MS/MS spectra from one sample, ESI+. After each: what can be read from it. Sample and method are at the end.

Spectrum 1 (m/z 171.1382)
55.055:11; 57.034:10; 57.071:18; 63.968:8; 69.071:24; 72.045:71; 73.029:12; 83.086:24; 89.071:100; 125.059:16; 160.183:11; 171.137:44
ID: C10H19O2+; most likely C10H18O2 as [M+H]+. No structure assigned. RT 0.1 min.

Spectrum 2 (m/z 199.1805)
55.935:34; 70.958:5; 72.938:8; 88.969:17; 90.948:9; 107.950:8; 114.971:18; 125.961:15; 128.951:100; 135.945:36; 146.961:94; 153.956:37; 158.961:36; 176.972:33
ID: Likely inorganic or metal-containing ion. RT 0.2 min.

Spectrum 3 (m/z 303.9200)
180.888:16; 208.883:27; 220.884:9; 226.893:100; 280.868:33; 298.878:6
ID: Likely inorganic or metal-containing ion. RT 0.3 min.

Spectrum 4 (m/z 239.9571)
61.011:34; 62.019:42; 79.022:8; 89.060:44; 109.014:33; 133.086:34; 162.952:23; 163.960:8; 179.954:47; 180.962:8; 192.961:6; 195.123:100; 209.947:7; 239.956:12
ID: Unassigned. RT 0.6 min.

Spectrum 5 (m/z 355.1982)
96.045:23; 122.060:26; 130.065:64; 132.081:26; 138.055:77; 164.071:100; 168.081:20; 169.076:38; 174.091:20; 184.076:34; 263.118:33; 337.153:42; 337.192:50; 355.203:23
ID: Low-mass fragments fit 132.081 C9H10N+. RT 1.2 min.

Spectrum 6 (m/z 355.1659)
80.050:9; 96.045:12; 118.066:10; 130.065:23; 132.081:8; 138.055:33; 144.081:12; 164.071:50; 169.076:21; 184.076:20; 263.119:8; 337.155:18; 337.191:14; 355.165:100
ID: Neutral losses: H2O to 337.155. Formula candidates: C20H23N2O4+, score 0.86. The first would be C20H22N2O4 as [M+H]+. If C20H23N2O4+: peaks explained: 337.155 C20H21N2O3+, 263.119 C17H15N2O+, 184.076 C12H10NO+, 169.076 C11H9N2+, 164.071 C9H10NO2+, 144.081 C10H10N+, 138.055 C7H8NO2+, 132.081 C9H10N+, 130.065 C9H8N+, 118.066 C8H8N+, 96.045 C5H6NO+, 80.050 C5H6N+. RT 1.3 min.

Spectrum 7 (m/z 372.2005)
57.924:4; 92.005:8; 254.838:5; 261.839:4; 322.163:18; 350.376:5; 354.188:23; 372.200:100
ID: Composition C21H27N2O4+; not identified further. The selected precursor is its M+1 isotope peak. RT 1.3 min.

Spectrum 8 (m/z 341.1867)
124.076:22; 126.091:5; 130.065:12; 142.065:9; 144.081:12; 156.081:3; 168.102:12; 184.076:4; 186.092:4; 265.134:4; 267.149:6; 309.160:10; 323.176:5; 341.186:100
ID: Tentatively CCC1CNC2Cc3c([nH]c4ccccc34)C(=O)CC1C2C(=O)OC (C20H24N2O3, [M+H]+). RT 1.3 min.
Peak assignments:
124.076 C7H10NO+
126.091 C7H12NO+
130.065 C9H8N+
142.065 C10H8N+
144.081 C10H10N+
156.081 C11H10N+
168.102 C9H14NO2+
184.076 C12H10NO+
186.092 C12H12NO+
265.134 C17H17N2O+ (C3H8O2 lost)
267.149 C17H19N2O+ (C3H6O2 lost)
309.160 C19H21N2O2+ (CH4O lost)
323.176 C20H23N2O2+ (H2O lost)
341.186 C20H25N2O3+ precursor
Chance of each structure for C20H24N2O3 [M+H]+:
CCC1CNC2Cc3c([nH]c4ccccc34)C(=O)CC1C2C(=O)OC 0.62
CC=C1CNC2CC1C(C(=O)OC)C13CCOC21Nc1ccccc13 0.05
C=CC1(CC(=O)OC)CCCN2C(=O)CC3c4ccccc4NC3C21 0.03
something else 0.30

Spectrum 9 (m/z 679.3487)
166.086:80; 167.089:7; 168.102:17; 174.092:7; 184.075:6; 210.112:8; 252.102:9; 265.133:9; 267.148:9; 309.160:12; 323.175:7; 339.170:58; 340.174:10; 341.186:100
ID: Tentative composition C40H47N4O6+. RT 1.3 min.
Peak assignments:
166.086 C9H12NO2+
168.102 C9H14NO2+
174.092 C11H12NO+
184.075 C12H10NO+
210.112 C11H16NO3+
252.102 C16H14NO2+
265.133 C17H17N2O+
267.148 C17H19N2O+
309.160 C19H21N2O2+
339.170 C20H23N2O3+

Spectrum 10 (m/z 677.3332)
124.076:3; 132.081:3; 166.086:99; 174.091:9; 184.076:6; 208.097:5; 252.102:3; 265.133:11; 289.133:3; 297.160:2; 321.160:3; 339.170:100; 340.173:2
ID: Tentatively Perivine, CC=C1CNC2Cc3c([nH]c4ccccc34)C(=O)CC1C2C(=O)OC or a related isomer (C20H22N2O3, [2M+H]+). Another ion of the same compound would help confirm this. RT 1.3 min.
Peak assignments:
166.086 C9H12NO2+
174.091 C11H12NO+
184.076 C12H10NO+
208.097 C11H14NO3+
265.133 C17H17N2O+
339.170 C20H23N2O3+

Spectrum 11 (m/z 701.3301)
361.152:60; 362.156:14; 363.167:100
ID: C40H46N4NaO6+; most likely C40H46N4O6 as [M+Na]+. No structure assigned. Another ion of the same compound would help confirm this. RT 1.3 min.

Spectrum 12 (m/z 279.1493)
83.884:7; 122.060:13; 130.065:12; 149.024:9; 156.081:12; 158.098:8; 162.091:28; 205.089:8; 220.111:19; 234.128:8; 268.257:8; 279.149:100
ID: Tentative composition C18H19N2O+. RT 1.3 min.
Peak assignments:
122.060 C7H8NO+
130.065 C9H8N+
156.081 C11H10N+
162.091 C10H12NO+
220.111 C16H14N+ (C2H5NO lost)
234.128 C17H16N+ (CH3NO lost)
279.149 C18H19N2O+ precursor

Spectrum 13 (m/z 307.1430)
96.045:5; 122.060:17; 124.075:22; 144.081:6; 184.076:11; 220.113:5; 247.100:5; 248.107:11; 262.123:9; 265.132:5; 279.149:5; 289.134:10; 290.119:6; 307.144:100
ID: Neutral losses: H2O to 289.134, CO to 279.149, C2H2O to 265.132, CH3NO to 262.123. Formula candidates: C19H19N2O2+, score 0.68; C11H23N4O4S+, score 0.13. The first would be C19H18N2O2 as [M+H]+. If C19H19N2O2+: main product ions: 290.119 C19H16NO2+, 289.134 C19H17N2O+, 279.149 C18H19N2O+, 265.132 C17H17N2O+, 262.123 C18H16NO+, 248.107 C17H14NO+, 220.113 C16H14N+, 184.076 C12H10NO+, 144.081 C10H10N+, 124.075 C7H10NO+, 122.060 C7H8NO+, 96.045 C5H6NO+. RT 1.3 min.

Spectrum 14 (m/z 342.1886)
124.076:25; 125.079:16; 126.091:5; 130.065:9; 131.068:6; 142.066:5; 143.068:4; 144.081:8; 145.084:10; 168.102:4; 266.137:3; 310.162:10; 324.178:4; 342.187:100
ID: C20H25N2O3+; most likely C20H24N2O3 as [M+H]+. No structure assigned. The selected precursor is its M+1 isotope peak. RT 1.4 min.

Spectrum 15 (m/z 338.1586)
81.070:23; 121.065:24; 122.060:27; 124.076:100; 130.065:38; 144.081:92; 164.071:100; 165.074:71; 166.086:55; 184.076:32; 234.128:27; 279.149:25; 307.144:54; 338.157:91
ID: Low-mass fragments fit 81.070 C6H9+. Formula candidates: C17H24NO6+, score 0.26. RT 1.4 min.

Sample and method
Acquired on: LTQ Orbitrap
Preparation in this study: Pure compounds analysed on an LTQ Orbitrap in positive ionisation mode.
Sample: run type: standard; method: LTQ Orbitrap, positive mode; material: pure plant-derived natural compound
Study: MSMS-Chooser-[PF021361-STds]
